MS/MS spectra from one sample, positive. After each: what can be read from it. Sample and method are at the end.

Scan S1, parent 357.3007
357.2995 100 precursor
115.0389 17 C5H7O3+
316.8578 12
101.0596 10 C5H9O2+
95.0855 6 C7H11+
287.0063 5
296.2949 5
109.1009 5 C8H13+
239.2363 4 C16H31O+ (loss of C5H10O3)
97.1012 3 C7H13+
What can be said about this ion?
Best ion formula, uncertain: C21H41O4+. A better scan would help confirm this. Retention time: 1325 s.

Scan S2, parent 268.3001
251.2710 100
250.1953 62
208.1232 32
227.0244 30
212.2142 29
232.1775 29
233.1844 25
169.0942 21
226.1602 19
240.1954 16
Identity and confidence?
Best ion formula, uncertain: C18H38N+. Retention time: 1328 s.

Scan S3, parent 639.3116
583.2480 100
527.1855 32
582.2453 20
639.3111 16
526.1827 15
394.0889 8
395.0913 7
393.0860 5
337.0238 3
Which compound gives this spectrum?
Losses from the precursor: C4H8 to 583.2480. Retention time: 1328 s.

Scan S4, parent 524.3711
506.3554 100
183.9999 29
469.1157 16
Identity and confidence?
The ion is C26H55NO7P+. A better scan would help confirm this. Retention time: 1331 s.

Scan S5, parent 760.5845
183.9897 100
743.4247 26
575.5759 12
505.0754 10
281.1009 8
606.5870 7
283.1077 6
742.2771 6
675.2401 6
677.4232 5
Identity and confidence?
Best ion formula, uncertain: C42H83NO8P+. A better scan would help confirm this. Much of the strong signal is not assigned to this ion. Retention time: 1332 s.

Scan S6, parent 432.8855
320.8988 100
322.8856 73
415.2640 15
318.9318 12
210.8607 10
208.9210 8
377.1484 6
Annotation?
Likely inorganic or metal-containing ion. Retention time: 1333 s.

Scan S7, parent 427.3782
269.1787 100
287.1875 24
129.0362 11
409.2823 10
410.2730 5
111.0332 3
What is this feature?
The ion is C26H51O4+. A better scan would help confirm this. Much of the strong signal is not assigned to this ion. Retention time: 1342 s.

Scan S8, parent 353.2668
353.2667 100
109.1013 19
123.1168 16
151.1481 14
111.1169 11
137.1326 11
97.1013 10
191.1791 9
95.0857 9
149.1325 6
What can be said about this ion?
Low-mass fragments fit 151.1481 C11H19+, 149.1325 C11H17+, 137.1326 C10H17+, 123.1168 C9H15+, 111.1169 C8H15+, 109.1013 C8H13+, 97.1013 C7H13+, 95.0857 C7H11+. Formula candidates: C21H37O4+ (97% of fragment height). Retention time: 1345 s.

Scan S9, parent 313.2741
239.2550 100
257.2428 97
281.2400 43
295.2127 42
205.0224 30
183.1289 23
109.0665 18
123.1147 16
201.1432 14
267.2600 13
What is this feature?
Best ion formula, uncertain: C19H37O3+. Retention time: 1349 s.

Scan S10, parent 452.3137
280.2998 100 C19H38N+ (loss of C3H9O6P)
298.3104 37 C19H40NO+ (loss of C3H7O5P)
434.3029 11 C22H45NO5P+ (loss of H2O)
378.2764 11 C19H41NO4P+ (loss of C3H6O2)
452.3126 11 precursor
155.0103 3
Which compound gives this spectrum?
Tentatively the lipid LPE O-17:1 (C22H46NO6P, [M+H]+). Retention time: 1358 s.

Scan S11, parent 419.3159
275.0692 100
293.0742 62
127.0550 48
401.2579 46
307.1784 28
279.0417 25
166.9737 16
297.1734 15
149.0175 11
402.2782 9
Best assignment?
Best ion formula, uncertain: C26H43O4+. Much of the strong signal is not assigned to this ion. Retention time: 1366 s.

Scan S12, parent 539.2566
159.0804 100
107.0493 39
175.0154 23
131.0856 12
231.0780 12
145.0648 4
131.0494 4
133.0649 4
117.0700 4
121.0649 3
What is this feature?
Low-mass fragments fit 131.0856 C10H11+, 107.0493 C7H7O+. Retention time: 1370 s.

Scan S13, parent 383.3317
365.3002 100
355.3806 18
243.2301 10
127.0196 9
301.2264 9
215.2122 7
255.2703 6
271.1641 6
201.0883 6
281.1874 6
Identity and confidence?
Best ion formula, uncertain: C27H43O+. A better scan would help confirm this. Much of the strong signal is not assigned to this ion. Retention time: 1373 s.

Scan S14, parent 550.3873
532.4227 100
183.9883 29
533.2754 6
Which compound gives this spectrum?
Best ion formula, uncertain: C28H57NO7P+. Much of the strong signal is not assigned to this ion. Retention time: 1374 s.

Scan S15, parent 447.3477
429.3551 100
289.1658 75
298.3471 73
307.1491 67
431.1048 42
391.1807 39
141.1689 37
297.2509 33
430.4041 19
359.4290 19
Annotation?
Best ion formula, uncertain: C28H47O4+. A better scan would help confirm this. Much of the strong signal is not assigned to this ion. Retention time: 1376 s.

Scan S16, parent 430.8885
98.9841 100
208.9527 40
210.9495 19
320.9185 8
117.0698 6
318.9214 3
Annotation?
Likely inorganic or metal-containing ion. Retention time: 1382 s.

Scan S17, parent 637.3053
581.2425 100 C29H43O8P2+ (loss of C4H8)
525.1797 38 C25H35O8P2+ (loss of C8H16)
393.0860 16 C15H23O8P2+
637.3049 14 precursor
184.0731 13 C9H12O4+•
337.0234 7 C11H15O8P2+
469.1170 5 C21H27O8P2+ (loss of C12H24)
What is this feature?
Best ion formula, uncertain: C33H51O8P2+. Another ion of the same compound would help confirm this. Retention time: 1384 s.

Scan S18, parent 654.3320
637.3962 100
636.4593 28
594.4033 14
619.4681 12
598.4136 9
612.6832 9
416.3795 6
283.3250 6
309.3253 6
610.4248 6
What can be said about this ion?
Best ion formula, uncertain: C33H54NO8P2+. A better scan would help confirm this. Much of the strong signal is not assigned to this ion. Retention time: 1386 s.

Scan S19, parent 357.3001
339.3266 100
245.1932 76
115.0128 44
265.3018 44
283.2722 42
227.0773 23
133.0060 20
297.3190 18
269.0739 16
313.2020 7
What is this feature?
The ion is C21H41O4+. A better scan would help confirm this. Much of the strong signal is not assigned to this ion. Retention time: 1387 s.

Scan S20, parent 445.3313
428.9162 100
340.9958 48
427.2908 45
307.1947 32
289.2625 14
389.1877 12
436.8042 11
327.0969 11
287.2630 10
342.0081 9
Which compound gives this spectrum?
Likely siloxane background ion. A better scan would help confirm this. Retention time: 1390 s.

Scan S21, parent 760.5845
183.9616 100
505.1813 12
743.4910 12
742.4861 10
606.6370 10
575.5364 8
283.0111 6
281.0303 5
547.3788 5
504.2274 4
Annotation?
Best ion formula, uncertain: C42H83NO8P+. A better scan would help confirm this. Much of the strong signal is not assigned to this ion. Retention time: 1394 s.

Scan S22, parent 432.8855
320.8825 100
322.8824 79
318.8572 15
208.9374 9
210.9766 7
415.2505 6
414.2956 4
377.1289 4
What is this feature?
Likely inorganic or metal-containing ion. Retention time: 1396 s.

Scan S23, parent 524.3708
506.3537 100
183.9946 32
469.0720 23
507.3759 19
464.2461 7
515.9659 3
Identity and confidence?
Best ion formula, uncertain: C26H55NO7P+. Retention time: 1399 s.

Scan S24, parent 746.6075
184.0139 100
729.5704 13
605.5787 10
728.3425 10
547.3777 9 C29H56O7P+ (loss of C13H29N)
399.3041 5
569.4628 4
688.2152 4
553.4033 3
737.7223 3
Which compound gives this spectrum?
Best ion formula, uncertain: C42H85NO7P+. Class: Glycerophospholipids. Retention time: 1406 s.

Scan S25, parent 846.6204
661.6066 100
828.5883 26 C46H85O10P+•
759.6294 19 C44H88O7P+ (loss of C2HNO3)
830.2075 16
829.2181 14
802.7002 14
788.1697 12
786.4176 10
787.5303 9
761.2798 8
What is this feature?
Best ion formula, uncertain: C46H89NO10P+. Class: Glycerophospholipids. Retention time: 1407 s.

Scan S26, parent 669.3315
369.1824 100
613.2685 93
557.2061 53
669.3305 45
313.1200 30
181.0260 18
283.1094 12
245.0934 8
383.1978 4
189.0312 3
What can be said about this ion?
Losses from the precursor: C4H8 to 613.2685. Formula candidates: C41H46N2NaO5+ (100% of fragment height). Retention time: 1412 s.

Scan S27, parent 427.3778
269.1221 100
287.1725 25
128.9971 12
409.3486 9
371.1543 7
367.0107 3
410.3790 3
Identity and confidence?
The ion is C26H51O4+. A better scan would help confirm this. Much of the strong signal is not assigned to this ion. Retention time: 1415 s.

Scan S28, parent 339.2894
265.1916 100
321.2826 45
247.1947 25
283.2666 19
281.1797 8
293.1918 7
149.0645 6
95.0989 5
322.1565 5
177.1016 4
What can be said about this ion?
The ion is C21H39O3+. A better scan would help confirm this. Much of the strong signal is not assigned to this ion. Retention time: 1417 s.

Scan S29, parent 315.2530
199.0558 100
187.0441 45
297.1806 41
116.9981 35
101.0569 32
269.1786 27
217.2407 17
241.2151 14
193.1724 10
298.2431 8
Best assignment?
Best ion formula, uncertain: C18H35O4+. Much of the strong signal is not assigned to this ion. Retention time: 1423 s.

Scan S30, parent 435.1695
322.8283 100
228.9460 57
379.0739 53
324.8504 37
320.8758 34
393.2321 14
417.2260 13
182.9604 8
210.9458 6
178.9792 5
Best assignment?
Best ion formula, uncertain: C19H33O7P2+. A better scan would help confirm this. Much of the strong signal is not assigned to this ion. Retention time: 1425 s.

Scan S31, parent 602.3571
602.3556 100 precursor
166.0222 25 C4H5N3NaO3+
384.1893 22 C19H27N3NaO4+
219.1741 17 C15H23O+ from *Cc1cc(C(C)(C)C)c(O)c(C(C)(C)C)c1
241.1558 3
What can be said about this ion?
Likely Cn1c(=O)n(Cc2cc(C(C)(C)C)c(O)c(C(C)(C)C)c2)c(=O)n(Cc2cc(C(C)(C)C)c(O)c(C(C)(C)C)c2)c1=O (C34H49N3O5, [M+Na]+). Class: Benzene and substituted derivatives. Retention time: 1427 s.
Possible structures for C34H49N3O5 [M+Na]+ (probability): Cn1c(=O)n(Cc2cc(C(C)(C)C)c(O)c(C(C)(C)C)c2)c(=O)n(Cc2cc(C(C)(C)C)c(O)c(C(C)(C)C)c2)c1=O 0.77; other 0.23

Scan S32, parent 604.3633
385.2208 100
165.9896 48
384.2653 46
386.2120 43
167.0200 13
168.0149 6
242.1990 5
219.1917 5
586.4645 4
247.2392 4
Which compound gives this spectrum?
Tentatively Cn1c(=O)n(Cc2cc(C(C)(C)C)c(O)c(C(C)(C)C)c2)c(=O)n(Cc2cc(C(C)(C)C)c(O)c(C(C)(C)C)c2)c1=O (C34H49N3O5, [M+Na]+). What was isolated is the M+2 isotope of that ion. Retention time: 1435 s.

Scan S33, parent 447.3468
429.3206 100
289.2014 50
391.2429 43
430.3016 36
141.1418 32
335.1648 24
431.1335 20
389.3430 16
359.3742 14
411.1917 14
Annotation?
Best ion formula, uncertain: C28H47O4+. Retention time: 1437 s.

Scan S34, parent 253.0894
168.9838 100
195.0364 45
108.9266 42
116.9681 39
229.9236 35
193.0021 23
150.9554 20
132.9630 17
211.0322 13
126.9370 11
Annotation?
Unassigned. Retention time: 1439 s.

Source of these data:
Organism: Homo sapiens
Instrument: LTQ Orbitrap Velos
Strain: Calu-3
Method: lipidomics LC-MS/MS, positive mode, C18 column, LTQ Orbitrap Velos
Time: 48 h
Extract: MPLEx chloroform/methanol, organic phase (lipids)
Treatment: pandemic H1N1 influenza virus (Cal04)
Material: cultured lung cells, lipid extract
Study: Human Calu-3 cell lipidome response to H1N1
